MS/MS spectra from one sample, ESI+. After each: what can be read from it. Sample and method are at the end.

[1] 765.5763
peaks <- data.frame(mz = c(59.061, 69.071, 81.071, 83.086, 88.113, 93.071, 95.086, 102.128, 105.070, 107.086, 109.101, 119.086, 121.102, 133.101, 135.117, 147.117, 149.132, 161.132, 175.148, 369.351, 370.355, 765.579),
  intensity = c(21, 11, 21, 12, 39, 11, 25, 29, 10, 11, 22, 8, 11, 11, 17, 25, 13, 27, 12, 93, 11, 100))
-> Small ions: 135.117 C10H15+, 133.101 C10H13+, 121.102 C9H13+, 119.086 C9H11+, 109.101 C8H13+, 107.086 C8H11+, 105.070 C8H9+, 102.128 C6H16N+, 95.086 C7H11+, 93.071 C7H9+, 88.113 C5H14N+, 83.086 C6H11+, 81.071 C6H9+, 69.071 C5H9+, 59.061 C2H7N2+. RT = 683 s

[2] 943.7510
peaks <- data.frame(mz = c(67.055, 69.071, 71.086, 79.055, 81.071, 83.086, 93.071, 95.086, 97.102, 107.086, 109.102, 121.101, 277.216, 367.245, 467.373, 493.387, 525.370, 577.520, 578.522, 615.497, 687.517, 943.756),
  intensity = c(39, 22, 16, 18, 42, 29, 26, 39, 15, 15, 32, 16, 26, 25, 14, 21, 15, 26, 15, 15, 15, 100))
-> Small ions: 121.101 C9H13+, 109.102 C8H13+, 107.086 C8H11+, 97.102 C7H13+, 95.086 C7H11+, 93.071 C7H9+, 83.086 C6H11+, 81.071 C6H9+, 79.055 C6H7+, 71.086 C5H11+, 69.071 C5H9+, 67.055 C5H7+. RT = 683 s

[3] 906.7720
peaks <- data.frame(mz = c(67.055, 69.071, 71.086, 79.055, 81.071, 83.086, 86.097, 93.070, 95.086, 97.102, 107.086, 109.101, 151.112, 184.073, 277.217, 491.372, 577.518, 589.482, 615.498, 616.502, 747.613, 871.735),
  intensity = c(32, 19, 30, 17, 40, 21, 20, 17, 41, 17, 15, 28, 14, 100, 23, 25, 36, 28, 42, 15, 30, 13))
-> Neutral losses: H2O + NH3 to 871.735. Small ions: 109.101 C8H13+, 107.086 C8H11+, 97.102 C7H13+, 95.086 C7H11+, 93.070 C7H9+, 86.097 C5H12N+, 83.086 C6H11+, 81.071 C6H9+, 79.055 C6H7+, 71.086 C5H11+, 69.071 C5H9+, 67.055 C5H7+. RT = 684 s

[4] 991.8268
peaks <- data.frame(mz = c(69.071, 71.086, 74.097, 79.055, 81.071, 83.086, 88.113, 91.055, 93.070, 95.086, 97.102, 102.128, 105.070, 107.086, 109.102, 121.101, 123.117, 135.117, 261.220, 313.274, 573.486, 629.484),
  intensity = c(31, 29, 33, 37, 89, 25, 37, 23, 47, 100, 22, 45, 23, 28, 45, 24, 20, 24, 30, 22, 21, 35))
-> Small ions: 135.117 C10H15+, 123.117 C9H15+, 121.101 C9H13+, 109.102 C8H13+, 107.086 C8H11+, 105.070 C8H9+, 102.128 C6H16N+, 97.102 C7H13+, 95.086 C7H11+, 93.070 C7H9+, 91.055 C7H7+, 88.113 C5H14N+, 83.086 C6H11+, 81.071 C6H9+, 79.055 C6H7+, 74.097 C4H12N+, 71.086 C5H11+, 69.071 C5H9+. Often a marker: 91.055 (benzyl or tropylium); isomers are possible. RT = 684 s

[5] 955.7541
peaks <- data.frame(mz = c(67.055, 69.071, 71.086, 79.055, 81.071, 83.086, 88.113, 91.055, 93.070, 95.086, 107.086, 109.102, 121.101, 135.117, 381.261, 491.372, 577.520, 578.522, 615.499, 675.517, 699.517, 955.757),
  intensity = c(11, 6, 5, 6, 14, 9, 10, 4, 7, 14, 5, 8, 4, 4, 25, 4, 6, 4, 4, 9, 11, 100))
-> Ion formula probably C57H104NaO9+. This ion alone may not settle the call. RT = 685 s.
Annotated peaks: m/z 955.757 C57H104NaO9+ (precursor); m/z 699.517 C41H72NaO7+; m/z 675.517 C39H72NaO7+; m/z 135.117 C10H15+; m/z 121.101 C9H13+; m/z 109.102 C8H13+; m/z 107.086 C8H11+; m/z 95.086 C7H11+; m/z 93.070 C7H9+; m/z 91.055 C7H7+; m/z 83.086 C6H11+; m/z 81.071 C6H9+; m/z 79.055 C6H7+; m/z 71.086 C5H11+; m/z 69.071 C5H9+; m/z 67.055 C5H7+

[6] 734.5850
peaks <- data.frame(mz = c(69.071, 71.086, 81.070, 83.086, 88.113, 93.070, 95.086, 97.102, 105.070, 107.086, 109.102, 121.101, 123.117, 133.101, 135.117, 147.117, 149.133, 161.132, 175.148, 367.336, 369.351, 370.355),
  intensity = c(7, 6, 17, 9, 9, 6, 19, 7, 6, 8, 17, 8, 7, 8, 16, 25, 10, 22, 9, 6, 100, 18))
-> Ion formula probably C42H81NNaO7+. This ion alone may not settle the call. RT = 685 s.
Annotated peaks: m/z 175.148 C13H19+; m/z 161.132 C12H17+; m/z 149.133 C11H17+; m/z 147.117 C11H15+; m/z 135.117 C10H15+; m/z 133.101 C10H13+; m/z 123.117 C9H15+; m/z 121.101 C9H13+; m/z 109.102 C8H13+; m/z 107.086 C8H11+; m/z 105.070 C8H9+; m/z 97.102 C7H13+; m/z 95.086 C7H11+; m/z 93.070 C7H9+; m/z 88.113 C5H14N+; m/z 83.086 C6H11+; m/z 81.070 C6H9+; m/z 71.086 C5H11+; m/z 69.071 C5H9+

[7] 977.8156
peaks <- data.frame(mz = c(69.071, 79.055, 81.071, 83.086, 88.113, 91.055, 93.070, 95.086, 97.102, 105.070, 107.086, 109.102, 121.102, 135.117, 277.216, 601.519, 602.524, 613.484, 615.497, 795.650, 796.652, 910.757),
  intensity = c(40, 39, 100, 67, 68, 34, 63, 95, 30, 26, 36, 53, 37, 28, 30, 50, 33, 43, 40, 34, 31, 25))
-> Small ions: 135.117 C10H15+, 121.102 C9H13+, 109.102 C8H13+, 107.086 C8H11+, 105.070 C8H9+, 97.102 C7H13+, 95.086 C7H11+, 93.070 C7H9+, 91.055 C7H7+, 88.113 C5H14N+, 83.086 C6H11+, 81.071 C6H9+, 79.055 C6H7+, 69.071 C5H9+. Often a marker: 91.055 (benzyl or tropylium); isomers are possible. RT = 685 s

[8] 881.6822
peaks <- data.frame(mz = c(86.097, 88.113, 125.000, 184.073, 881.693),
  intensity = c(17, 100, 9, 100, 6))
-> Small ions: 88.113 C5H14N+, 86.097 C5H12N+. RT = 685 s

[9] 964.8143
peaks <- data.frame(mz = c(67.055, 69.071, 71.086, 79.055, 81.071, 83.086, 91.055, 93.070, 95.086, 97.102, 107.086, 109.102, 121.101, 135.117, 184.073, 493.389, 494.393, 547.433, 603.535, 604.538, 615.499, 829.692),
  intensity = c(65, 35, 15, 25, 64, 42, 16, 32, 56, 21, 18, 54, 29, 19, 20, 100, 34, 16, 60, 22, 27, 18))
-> Small ions: 135.117 C10H15+, 121.101 C9H13+, 109.102 C8H13+, 107.086 C8H11+, 97.102 C7H13+, 95.086 C7H11+, 93.070 C7H9+, 91.055 C7H7+, 83.086 C6H11+, 81.071 C6H9+, 79.055 C6H7+, 71.086 C5H11+, 69.071 C5H9+, 67.055 C5H7+. Often a marker: 91.055 (benzyl or tropylium); isomers are possible. RT = 685 s

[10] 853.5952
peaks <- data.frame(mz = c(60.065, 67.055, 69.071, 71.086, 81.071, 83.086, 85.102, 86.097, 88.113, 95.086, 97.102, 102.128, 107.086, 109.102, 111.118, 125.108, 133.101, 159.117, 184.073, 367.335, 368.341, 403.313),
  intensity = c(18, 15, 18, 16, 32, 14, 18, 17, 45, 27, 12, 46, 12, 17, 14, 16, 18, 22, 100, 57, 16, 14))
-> Small ions: 133.101 C10H13+, 125.108 C7H13N2+, 111.118 C8H15+, 109.102 C8H13+, 107.086 C8H11+, 102.128 C6H16N+, 97.102 C7H13+, 95.086 C7H11+, 88.113 C5H14N+, 86.097 C5H12N+, 85.102 C6H13+, 83.086 C6H11+, 81.071 C6H9+, 71.086 C5H11+, 69.071 C5H9+, 67.055 C5H7+. RT = 686 s

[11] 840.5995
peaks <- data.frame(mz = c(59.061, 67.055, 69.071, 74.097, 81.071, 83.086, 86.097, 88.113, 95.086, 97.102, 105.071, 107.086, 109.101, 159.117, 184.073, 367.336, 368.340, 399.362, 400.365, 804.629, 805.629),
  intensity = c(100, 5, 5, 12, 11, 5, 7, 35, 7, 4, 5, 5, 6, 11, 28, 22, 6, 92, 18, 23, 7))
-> Neutral losses: HCl to 804.629. Small ions: 159.117 C12H15+, 109.101 C8H13+, 105.071 C8H9+, 95.086 C7H11+, 88.113 C5H14N+, 86.097 C5H12N+, 81.071 C6H9+, 74.097 C4H12N+, 67.055 C5H7+, 59.061 C2H7N2+. RT = 686 s

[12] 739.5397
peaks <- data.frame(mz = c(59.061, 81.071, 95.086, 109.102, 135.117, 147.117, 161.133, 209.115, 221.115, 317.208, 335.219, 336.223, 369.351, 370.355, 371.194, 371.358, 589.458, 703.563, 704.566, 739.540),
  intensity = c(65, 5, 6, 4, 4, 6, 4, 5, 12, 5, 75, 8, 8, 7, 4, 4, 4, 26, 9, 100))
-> Neutral losses: HCl to 703.563. Small ions: 135.117 C10H15+, 109.102 C8H13+, 95.086 C7H11+, 81.071 C6H9+, 59.061 C2H7N2+. RT = 687 s

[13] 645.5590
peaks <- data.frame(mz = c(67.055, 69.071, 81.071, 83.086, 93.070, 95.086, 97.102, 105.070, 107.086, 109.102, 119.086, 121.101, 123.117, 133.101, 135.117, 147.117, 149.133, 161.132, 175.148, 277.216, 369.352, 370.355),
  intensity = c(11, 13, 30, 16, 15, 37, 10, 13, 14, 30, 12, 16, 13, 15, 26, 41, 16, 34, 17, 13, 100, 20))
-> Probably CE 18:4, C45H72O2, as [M+H]+. RT = 687 s.
Annotated peaks: m/z 369.352 C27H45+; m/z 277.216 C18H29O2+; m/z 175.148 C13H19+; m/z 161.132 C12H17+; m/z 149.133 C11H17+; m/z 147.117 C11H15+; m/z 135.117 C10H15+; m/z 133.101 C10H13+; m/z 123.117 C9H15+; m/z 121.101 C9H13+; m/z 119.086 C9H11+; m/z 109.102 C8H13+; m/z 107.086 C8H11+; m/z 105.070 C8H9+; m/z 97.102 C7H13+; m/z 95.086 C7H11+; m/z 93.070 C7H9+; m/z 83.086 C6H11+; m/z 81.071 C6H9+; m/z 69.071 C5H9+; m/z 67.055 C5H7+

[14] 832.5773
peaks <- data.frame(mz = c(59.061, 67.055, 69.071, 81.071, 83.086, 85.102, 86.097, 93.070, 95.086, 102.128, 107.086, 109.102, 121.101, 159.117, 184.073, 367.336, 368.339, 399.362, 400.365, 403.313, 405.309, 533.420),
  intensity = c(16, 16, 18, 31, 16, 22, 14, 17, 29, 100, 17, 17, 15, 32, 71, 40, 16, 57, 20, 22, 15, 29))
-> Small ions: 121.101 C9H13+, 109.102 C8H13+, 107.086 C8H11+, 102.128 C6H16N+, 95.086 C7H11+, 93.070 C7H9+, 86.097 C5H12N+, 85.102 C6H13+, 83.086 C6H11+, 81.071 C6H9+, 69.071 C5H9+, 67.055 C5H7+, 59.061 C2H7N2+. RT = 687 s

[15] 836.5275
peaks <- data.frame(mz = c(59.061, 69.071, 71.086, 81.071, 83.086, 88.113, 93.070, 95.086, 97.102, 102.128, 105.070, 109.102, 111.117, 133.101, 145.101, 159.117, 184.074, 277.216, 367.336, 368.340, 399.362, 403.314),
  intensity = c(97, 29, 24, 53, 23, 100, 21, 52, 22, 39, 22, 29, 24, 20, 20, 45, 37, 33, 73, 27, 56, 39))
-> Small ions: 111.117 C8H15+, 109.102 C8H13+, 105.070 C8H9+, 102.128 C6H16N+, 97.102 C7H13+, 95.086 C7H11+, 93.070 C7H9+, 88.113 C5H14N+, 83.086 C6H11+, 81.071 C6H9+, 71.086 C5H11+, 69.071 C5H9+, 59.061 C2H7N2+. RT = 687 s

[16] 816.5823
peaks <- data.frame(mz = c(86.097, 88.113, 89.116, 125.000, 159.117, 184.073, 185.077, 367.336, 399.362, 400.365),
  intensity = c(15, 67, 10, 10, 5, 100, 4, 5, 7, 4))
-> Small ions: 159.117 C12H15+, 88.113 C5H14N+, 86.097 C5H12N+. RT = 687 s

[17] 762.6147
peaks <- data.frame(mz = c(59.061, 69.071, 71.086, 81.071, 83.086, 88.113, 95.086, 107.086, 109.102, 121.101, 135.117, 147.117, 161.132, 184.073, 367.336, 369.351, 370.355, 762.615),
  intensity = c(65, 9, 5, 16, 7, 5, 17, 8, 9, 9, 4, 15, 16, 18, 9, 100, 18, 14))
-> Small ions: 121.101 C9H13+, 109.102 C8H13+, 107.086 C8H11+, 95.086 C7H11+, 83.086 C6H11+, 81.071 C6H9+, 69.071 C5H9+, 59.061 C2H7N2+. RT = 688 s

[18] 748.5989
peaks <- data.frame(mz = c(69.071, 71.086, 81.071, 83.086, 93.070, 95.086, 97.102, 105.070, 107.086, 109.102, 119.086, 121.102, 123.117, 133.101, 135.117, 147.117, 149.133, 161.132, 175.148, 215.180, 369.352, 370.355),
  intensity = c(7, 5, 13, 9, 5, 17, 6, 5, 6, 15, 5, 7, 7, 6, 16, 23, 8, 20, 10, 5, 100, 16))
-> Small ions: 149.133 C11H17+, 147.117 C11H15+, 135.117 C10H15+, 133.101 C10H13+, 123.117 C9H15+, 121.102 C9H13+, 119.086 C9H11+, 109.102 C8H13+, 107.086 C8H11+, 105.070 C8H9+, 97.102 C7H13+, 95.086 C7H11+, 93.070 C7H9+, 83.086 C6H11+, 81.071 C6H9+, 71.086 C5H11+, 69.071 C5H9+. RT = 689 s

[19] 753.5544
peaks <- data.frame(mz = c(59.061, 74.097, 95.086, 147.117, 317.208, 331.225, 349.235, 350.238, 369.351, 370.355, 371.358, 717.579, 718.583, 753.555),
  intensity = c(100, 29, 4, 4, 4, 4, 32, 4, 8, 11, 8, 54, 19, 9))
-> Neutral losses: HCl to 717.579. Small ions: 74.097 C4H12N+, 59.061 C2H7N2+. RT = 689 s

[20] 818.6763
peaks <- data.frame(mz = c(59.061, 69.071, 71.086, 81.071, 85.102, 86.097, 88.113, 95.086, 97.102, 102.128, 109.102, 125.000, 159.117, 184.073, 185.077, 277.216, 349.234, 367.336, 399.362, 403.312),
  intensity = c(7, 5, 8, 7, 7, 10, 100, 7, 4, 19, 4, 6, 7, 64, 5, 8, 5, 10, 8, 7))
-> Small ions: 102.128 C6H16N+, 95.086 C7H11+, 88.113 C5H14N+, 86.097 C5H12N+, 85.102 C6H13+, 81.071 C6H9+, 71.086 C5H11+, 69.071 C5H9+, 59.061 C2H7N2+. RT = 689 s

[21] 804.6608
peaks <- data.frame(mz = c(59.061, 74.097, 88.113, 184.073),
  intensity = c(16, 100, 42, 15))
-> Small ions: 88.113 C5H14N+, 74.097 C4H12N+, 59.061 C2H7N2+. RT = 689 s

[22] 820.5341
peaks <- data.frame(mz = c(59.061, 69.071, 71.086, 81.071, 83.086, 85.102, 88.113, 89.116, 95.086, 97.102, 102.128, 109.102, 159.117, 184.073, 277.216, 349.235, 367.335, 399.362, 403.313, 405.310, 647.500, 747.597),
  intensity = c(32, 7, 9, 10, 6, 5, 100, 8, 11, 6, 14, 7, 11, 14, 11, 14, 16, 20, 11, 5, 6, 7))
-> Small ions: 109.102 C8H13+, 102.128 C6H16N+, 97.102 C7H13+, 95.086 C7H11+, 88.113 C5H14N+, 85.102 C6H13+, 83.086 C6H11+, 81.071 C6H9+, 71.086 C5H11+, 69.071 C5H9+, 59.061 C2H7N2+. RT = 690 s

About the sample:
Organism: Homo sapiens
Study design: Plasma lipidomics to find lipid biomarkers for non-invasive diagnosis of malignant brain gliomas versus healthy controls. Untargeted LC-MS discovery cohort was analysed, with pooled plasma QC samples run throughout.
Extract: chloroform/methanol (2:1)
Material: plasma
Study: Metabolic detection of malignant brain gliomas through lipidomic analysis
Tags: Malignant brain gliomas, Lipidomics
Repository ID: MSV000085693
